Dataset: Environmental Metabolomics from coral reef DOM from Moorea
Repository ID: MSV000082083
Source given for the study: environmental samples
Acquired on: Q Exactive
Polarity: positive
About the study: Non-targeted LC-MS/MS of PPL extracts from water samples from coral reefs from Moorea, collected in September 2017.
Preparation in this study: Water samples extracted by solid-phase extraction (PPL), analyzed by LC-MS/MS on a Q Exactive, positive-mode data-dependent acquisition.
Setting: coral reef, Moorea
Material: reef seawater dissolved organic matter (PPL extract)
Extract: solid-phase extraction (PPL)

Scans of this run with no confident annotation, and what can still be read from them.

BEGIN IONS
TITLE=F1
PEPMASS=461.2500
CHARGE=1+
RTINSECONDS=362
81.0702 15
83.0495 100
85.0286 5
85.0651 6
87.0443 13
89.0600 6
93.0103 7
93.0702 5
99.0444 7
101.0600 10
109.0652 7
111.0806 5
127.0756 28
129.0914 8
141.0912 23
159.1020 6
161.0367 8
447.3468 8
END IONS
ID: Best ion formula, uncertain: C21H37N2O9+. Another ion of the same compound would help confirm this.
Peak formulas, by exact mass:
- 159.1020 C8H15O3+
- 141.0912 C8H13O2+
- 129.0914 C7H13O2+
- 127.0756 C7H11O2+
- 111.0806 C7H11O+
- 109.0652 C7H9O+
- 101.0600 C5H9O2+
- 99.0444 C5H7O2+
- 93.0702 C7H9+
- 89.0600 C4H9O2+
- 87.0443 C4H7O2+
- 85.0651 C5H9O+
- 85.0286 C4H5O2+
- 83.0495 C5H7O+
- 81.0702 C6H9+

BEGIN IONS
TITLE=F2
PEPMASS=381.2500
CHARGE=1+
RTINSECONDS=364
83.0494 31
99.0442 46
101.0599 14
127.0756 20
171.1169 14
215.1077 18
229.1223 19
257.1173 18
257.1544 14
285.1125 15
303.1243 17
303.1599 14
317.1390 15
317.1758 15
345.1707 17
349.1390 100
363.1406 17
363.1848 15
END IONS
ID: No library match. No formula scored well. By mass alone: 171.1169 C13H15+, 127.0756 C7H11O2+, 101.0599 C5H9O2+, 99.0442 C5H7O2+, 83.0494 C5H7O+.

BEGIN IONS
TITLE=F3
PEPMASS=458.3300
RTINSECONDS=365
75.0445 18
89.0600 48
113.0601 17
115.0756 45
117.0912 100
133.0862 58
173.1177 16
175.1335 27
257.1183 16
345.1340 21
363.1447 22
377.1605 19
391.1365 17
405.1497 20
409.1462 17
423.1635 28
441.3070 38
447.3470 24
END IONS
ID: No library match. No formula scored well. By mass alone: 173.1177 C9H17O3+, 133.0862 C6H13O3+, 117.0912 C6H13O2+, 115.0756 C6H11O2+, 113.0601 C6H9O2+, 89.0600 C4H9O2+, 75.0445 C3H7O2+.
